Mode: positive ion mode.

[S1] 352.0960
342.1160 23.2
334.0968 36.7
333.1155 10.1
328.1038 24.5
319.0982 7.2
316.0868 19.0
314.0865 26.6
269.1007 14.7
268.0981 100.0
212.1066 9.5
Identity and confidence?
Likely Coumarin 314, CCOC(=O)c1cc2cc3c4c(c2oc1=O)CCCN4CCC3 (C18H19NO4, [M+K]+). Some main peaks are unassigned, so the spectrum may be mixed. Observed at 341 s.

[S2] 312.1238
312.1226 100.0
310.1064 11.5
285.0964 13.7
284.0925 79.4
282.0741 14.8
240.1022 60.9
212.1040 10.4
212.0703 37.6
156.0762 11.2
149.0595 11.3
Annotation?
Fragments: 284.0925 C16H14NO4+, 240.1022 C15H14NO2+, 212.0703 C13H10NO2+, 149.0595 C9H9O2+. C18H18NO4+; most likely C18H17NO4 as [M+H]+. No structure assigned. Observed at 269 s.
Candidates for C18H17NO4 [M+H]+, with the chance of each: CCOC(=O)c1oc2c(c1C)c(=O)n1c3c(cccc23)CCC1 (in silico) (10%); not listed (90%)

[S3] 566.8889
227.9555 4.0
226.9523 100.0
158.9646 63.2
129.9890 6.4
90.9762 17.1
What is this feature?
Likely inorganic or metal-containing ion. Observed at 650 s.

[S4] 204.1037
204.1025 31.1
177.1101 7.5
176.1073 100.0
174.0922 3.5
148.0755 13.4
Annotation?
Tentative composition C12H14NO2+. Observed at 52 s.
Candidates for C12H13NO2 [M+H]+, with the chance of each: 1-ethyl-5-hydroxy-2-methylindole-3-carbaldehyde, CCn1c(C)c(C=O)c2cc(O)ccc21 (30%); not listed (70%)

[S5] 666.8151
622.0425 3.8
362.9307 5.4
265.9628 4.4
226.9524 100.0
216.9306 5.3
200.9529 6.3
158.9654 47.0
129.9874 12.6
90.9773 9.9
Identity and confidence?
Likely inorganic or metal-containing ion. Observed at 606 s.

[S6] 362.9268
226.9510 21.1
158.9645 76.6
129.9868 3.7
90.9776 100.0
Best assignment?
Likely inorganic or metal-containing ion. Observed at 640 s.

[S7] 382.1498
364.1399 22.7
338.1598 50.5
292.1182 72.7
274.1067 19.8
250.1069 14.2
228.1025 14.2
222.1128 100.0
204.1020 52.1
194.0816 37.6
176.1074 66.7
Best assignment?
Main product ions: 292.1182 C15H18NO5+, 222.1128 C12H16NO3+, 204.1020 C12H14NO2+, 176.1074 C11H14NO+. C18H24NO8+; most likely C18H23NO8 as [M+H]+. No structure assigned. Observed at 202 s.

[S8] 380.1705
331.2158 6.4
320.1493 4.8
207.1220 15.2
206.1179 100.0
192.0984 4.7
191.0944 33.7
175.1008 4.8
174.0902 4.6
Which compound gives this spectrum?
Fragments: 320.1493 C17H22NO5+, 206.1179 C12H16NO2+. C19H26NO7+; most likely C19H25NO7 as [M+H]+. No structure assigned. Observed at 210 s.

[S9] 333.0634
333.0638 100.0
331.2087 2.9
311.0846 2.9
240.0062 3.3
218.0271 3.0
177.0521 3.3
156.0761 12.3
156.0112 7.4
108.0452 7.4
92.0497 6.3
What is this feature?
Peaks explained: 156.0112 C6H6NO2S+, 108.0452 C6H6NO+, 92.0497 C6H6N+. Ion formula C12H14N4NaO4S+; adduct and structure open. Class: Benzene and substituted derivatives. Observed at 229 s.

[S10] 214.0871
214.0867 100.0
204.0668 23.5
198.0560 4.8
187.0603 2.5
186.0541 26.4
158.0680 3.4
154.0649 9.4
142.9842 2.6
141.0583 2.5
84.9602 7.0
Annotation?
Fragments: 198.0560 C12H8NO2+, 186.0541 C11H8NO2+, 154.0649 C11H8N+. Tentative composition C13H12NO2+. Observed at 31 s.
Candidates for C13H13NO3 [M+H-H2O]+, with the chance of each: 1-ethyl-6-methyl-4-oxoquinoline-3-carboxylic acid, CCn1cc(C(=O)O)c(=O)c2cc(C)ccc21 (8%); 1-ethyl-7-methyl-4-oxoquinoline-3-carboxylic acid, CCn1cc(C(=O)O)c(=O)c2ccc(C)cc21 (4%); not listed (88%)

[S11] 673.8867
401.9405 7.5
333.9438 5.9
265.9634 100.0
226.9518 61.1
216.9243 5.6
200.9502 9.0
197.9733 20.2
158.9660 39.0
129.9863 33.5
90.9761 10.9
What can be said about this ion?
Likely inorganic or metal-containing ion. Observed at 654 s.

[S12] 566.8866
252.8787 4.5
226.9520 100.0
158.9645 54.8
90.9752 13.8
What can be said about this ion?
Likely inorganic or metal-containing ion. Observed at 555 s.

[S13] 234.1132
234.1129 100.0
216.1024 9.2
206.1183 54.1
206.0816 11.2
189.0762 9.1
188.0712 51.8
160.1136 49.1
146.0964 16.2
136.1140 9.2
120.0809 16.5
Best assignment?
Peaks explained: 206.1183 C12H16NO2+, 188.0712 C11H10NO2+, 146.0964 C10H12N+, 120.0809 C8H10N+. C13H16NO3+; most likely C13H15NO3 as [M+H]+. No structure assigned. Observed at 24 s.

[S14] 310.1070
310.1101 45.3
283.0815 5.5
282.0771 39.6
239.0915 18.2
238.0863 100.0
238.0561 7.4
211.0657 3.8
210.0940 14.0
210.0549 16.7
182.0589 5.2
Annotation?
Fragment formulas: 282.0771 C16H12NO4+, 238.0863 C15H12NO2+. Tentative composition C18H16NO4+. Observed at 167 s.

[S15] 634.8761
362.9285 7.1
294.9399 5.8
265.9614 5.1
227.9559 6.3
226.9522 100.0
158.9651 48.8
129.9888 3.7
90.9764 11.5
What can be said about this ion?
Likely inorganic or metal-containing ion. Observed at 653 s.

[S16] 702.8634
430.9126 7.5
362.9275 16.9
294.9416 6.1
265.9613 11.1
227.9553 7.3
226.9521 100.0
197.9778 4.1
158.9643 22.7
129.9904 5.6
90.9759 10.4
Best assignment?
Reads as salt cluster ion (C7H14O21P2Na9+). A better scan would help confirm this. Observed at 627 s.

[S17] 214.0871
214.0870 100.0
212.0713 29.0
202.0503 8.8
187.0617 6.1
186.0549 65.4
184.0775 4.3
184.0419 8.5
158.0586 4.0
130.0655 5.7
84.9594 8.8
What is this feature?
Main product ions: 186.0549 C11H8NO2+, 130.0655 C9H8N+. C13H12NO2+; most likely C13H11NO2 as [M+H]+. No structure assigned. Observed at 61 s.
Candidates for C13H11NO2 [M+H]+, with the chance of each: O=Cc1cc2cccc3c2n(c1=O)CCC3 (32%); not listed (68%)

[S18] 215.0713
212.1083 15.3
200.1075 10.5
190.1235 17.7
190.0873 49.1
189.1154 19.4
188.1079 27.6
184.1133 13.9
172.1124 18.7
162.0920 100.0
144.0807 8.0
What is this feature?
Reads as calcium adduct ion (CaC8H14N3Na+). Observed at 332 s.

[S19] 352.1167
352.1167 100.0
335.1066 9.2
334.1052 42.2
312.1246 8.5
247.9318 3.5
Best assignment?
Assigned ions: 334.1052 C18H17NNaO4+, 312.1246 C18H18NO4+. C18H19NNaO5+; most likely C18H19NO5 as [M+Na]+. No structure assigned. Observed at 268 s.

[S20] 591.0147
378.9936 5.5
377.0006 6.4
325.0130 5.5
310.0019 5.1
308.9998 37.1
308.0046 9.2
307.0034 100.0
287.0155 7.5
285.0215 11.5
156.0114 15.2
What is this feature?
Ion formula C20H18Cl2N8NaO4S2+; adduct and structure open. Observed at 183 s.

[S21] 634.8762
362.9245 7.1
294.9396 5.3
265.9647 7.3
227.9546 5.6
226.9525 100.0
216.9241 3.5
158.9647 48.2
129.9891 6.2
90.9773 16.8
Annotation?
Likely inorganic or metal-containing ion. Observed at 624 s.

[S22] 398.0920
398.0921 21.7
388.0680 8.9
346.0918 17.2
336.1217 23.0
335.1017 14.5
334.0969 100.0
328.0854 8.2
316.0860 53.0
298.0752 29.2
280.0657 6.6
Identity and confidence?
Formula candidates: C17H20NO8S+ (score 0.15, explains 76%). Observed at 337 s.

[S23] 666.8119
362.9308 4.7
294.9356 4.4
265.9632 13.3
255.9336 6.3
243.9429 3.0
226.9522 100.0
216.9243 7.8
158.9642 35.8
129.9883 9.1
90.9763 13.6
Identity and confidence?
Likely inorganic or metal-containing ion. Observed at 648 s.

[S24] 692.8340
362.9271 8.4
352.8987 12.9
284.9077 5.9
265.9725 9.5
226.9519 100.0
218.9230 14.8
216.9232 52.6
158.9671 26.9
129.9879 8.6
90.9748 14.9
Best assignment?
Likely inorganic or metal-containing ion. Observed at 639 s.

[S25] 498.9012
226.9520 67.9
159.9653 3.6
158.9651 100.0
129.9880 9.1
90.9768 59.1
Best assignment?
Reads as salt cluster ion (C7H3O10F6Na6+). Observed at 650 s.

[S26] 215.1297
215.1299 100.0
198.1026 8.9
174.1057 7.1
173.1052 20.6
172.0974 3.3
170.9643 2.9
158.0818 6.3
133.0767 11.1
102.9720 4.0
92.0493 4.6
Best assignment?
Tentative composition C12H15N4+. The call may need more than this one scan. Observed at 27 s.

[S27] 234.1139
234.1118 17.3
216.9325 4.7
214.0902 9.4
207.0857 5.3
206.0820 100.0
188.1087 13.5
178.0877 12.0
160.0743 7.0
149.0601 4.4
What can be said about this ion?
Fragment formulas: 206.0820 C11H12NO3+, 178.0877 C10H12NO2+, 149.0601 C9H9O2+. C13H16NO3+; most likely C13H15NO3 as [M+H]+. No structure assigned. Observed at 70 s.

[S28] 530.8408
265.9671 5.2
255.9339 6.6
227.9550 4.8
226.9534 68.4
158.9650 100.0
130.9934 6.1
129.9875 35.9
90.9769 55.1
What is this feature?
Reads as salt cluster ion (C5H9O12Cl2Na7K+). Observed at 645 s.

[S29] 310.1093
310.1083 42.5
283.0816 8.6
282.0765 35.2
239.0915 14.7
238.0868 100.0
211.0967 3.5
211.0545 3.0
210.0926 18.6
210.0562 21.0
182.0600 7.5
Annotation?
Main product ions: 282.0765 C16H12NO4+, 238.0868 C15H12NO2+, 210.0926 C14H12NO+, 210.0562 C13H8NO2+, 182.0600 C12H8NO+. Tentative composition C18H16NO4+. Observed at 169 s.

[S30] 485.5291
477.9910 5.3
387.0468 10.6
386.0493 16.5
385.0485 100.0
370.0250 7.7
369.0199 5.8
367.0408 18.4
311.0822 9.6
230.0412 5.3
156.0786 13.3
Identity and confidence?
Likely inorganic or metal-containing ion. A better scan would help confirm this. Observed at 233 s.

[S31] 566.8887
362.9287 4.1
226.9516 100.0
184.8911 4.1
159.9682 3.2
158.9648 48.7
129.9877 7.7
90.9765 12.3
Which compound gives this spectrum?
Likely inorganic or metal-containing ion. Observed at 619 s.

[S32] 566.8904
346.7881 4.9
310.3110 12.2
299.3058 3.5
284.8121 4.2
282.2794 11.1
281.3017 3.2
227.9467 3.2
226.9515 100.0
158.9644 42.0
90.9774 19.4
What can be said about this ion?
Reads as salt cluster ion (C8O8F12Na5+). Observed at 586 s.

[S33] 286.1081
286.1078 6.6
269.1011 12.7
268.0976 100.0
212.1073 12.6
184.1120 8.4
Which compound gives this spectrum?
Assigned ions: 268.0976 C16H14NO3+, 212.1073 C14H14NO+, 184.1120 C13H14N+. Likely Coumarin 343, O=C(O)c1cc2cc3c4c(c2oc1=O)CCCN4CCC3 (C16H15NO4, [M+H]+). Class: Coumarins and derivatives. Observed at 298 s.
Candidates for C16H15NO4 [M+H]+, with the chance of each: Coumarin 343, O=C(O)c1cc2cc3c4c(c2oc1=O)CCCN4CCC3 (82%); not listed (18%)

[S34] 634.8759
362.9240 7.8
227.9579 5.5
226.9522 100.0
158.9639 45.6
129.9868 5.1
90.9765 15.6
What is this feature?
Likely inorganic or metal-containing ion. Observed at 589 s.

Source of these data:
MS platform: impact
Preparation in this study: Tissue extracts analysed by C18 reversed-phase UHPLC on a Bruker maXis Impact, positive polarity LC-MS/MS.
Sample metadata: method: C18 RP-UHPLC positive maXis Impact; material: standard mix; run type: standard
Keywords: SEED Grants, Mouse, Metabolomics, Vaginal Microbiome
